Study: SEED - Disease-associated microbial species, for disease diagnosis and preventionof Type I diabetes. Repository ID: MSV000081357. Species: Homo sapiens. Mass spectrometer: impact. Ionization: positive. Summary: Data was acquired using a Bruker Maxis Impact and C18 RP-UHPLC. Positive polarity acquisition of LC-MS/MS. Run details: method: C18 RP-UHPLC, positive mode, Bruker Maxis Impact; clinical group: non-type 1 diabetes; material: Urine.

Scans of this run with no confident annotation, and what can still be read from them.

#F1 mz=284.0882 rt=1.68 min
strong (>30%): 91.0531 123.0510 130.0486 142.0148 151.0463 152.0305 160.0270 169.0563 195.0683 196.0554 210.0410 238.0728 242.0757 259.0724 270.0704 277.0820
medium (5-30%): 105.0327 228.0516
Unassigned.

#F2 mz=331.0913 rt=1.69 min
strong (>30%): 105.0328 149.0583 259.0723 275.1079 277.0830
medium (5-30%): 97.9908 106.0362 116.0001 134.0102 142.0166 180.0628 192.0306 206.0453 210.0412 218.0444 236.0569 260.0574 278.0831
Reads as calcium adduct ion (CaC12H21NO7+).

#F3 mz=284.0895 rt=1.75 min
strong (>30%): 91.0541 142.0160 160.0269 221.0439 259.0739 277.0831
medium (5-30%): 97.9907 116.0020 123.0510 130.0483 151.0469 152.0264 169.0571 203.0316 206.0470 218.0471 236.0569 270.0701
Small ions: 91.0541 C7H7+.
